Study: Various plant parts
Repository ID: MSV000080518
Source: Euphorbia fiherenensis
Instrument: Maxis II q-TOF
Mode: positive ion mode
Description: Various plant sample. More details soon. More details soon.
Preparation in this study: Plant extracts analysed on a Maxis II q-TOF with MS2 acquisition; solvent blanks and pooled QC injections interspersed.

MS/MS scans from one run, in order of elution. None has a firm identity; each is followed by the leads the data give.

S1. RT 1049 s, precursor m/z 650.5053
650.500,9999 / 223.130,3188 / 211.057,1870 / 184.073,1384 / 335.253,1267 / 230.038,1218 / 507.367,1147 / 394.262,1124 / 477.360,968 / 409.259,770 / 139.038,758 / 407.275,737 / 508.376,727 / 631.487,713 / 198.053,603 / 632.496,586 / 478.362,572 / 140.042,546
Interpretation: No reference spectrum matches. No confident formula. Losses from the precursor: H2O to 632.496.

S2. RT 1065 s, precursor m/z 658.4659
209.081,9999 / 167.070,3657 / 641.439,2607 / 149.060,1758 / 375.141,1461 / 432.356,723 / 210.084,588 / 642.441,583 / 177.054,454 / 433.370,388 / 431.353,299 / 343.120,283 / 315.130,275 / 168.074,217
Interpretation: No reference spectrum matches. Ranked ion formulas (unconfirmed): C37H65NNaO7+ (score 0.29, explains 100%). Losses from the precursor: NH3 to 641.439.

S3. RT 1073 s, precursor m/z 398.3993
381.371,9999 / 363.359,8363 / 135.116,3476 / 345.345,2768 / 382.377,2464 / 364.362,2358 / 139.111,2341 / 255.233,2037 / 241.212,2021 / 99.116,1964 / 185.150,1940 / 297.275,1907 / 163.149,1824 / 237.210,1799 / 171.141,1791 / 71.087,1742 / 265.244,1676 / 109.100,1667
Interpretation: Best ion formula, uncertain: C25H52NO2+.
Fragment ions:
71.087: C5H11+
99.116: C7H15+
109.100: C8H13+
139.111: C9H15O+
255.233: C16H31O2+
363.359: C25H47O+ loss of H2O + NH3
381.371: C25H49O2+ loss of NH3

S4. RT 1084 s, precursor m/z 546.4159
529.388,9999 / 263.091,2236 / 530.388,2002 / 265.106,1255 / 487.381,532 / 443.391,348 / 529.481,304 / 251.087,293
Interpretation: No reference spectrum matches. Ranked ion formulas (unconfirmed): C33H56NO5+ (score 0.77, explains 88%). If right, neutral C33H52O5, [M+NH4]+. Under C33H56NO5+: assigned ions: 530.388 C32H52NO5+, 529.388 C33H53O5+, 487.381 C31H51O4+, 265.106 C14H17O5+, 263.091 C14H15O5+. Losses from the precursor: NH3 to 529.388.

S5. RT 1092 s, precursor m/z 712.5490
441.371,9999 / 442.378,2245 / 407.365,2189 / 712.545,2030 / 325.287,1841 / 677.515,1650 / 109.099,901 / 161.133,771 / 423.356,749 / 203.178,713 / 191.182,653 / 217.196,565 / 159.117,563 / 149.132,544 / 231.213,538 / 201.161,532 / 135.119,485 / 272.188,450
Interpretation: Ion C44H74NO6+, likely [M+NH4]+ of C44H70O6; structure open.
Fragment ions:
159.117: C12H15+
217.196: C16H25+
272.188: C14H26NO4+
325.287: C24H37+
407.365: C30H47+
441.371: C30H49O2+
677.515: C44H69O5+ loss of H2O + NH3
712.545: precursor

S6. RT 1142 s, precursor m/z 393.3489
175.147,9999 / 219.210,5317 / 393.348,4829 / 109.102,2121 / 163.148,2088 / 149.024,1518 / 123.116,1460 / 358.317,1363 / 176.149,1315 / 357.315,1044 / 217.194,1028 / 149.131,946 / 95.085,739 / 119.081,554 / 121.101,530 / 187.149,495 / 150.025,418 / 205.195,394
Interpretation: Best ion formula, uncertain: C29H45+. This scan alone may not settle the call.
Fragment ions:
95.085: C7H11+
109.102: C8H13+
175.147: C13H19+
187.149: C14H19+
217.194: C16H25+
219.210: C16H27+
393.348: precursor

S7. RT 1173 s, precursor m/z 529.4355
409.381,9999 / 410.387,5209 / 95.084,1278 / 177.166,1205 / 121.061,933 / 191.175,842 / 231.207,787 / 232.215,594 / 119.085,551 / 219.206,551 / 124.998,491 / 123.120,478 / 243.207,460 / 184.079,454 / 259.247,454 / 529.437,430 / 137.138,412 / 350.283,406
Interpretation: Best ion formula, uncertain: C33H57N2O3+.
Fragment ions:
95.084: C7H11+
119.085: C9H11+
121.061: C3H9N2O3+
124.998: C4HN2O3+
219.206: C11H27N2O2+
231.207: C12H27N2O2+
243.207: C13H27N2O2+
529.437: precursor
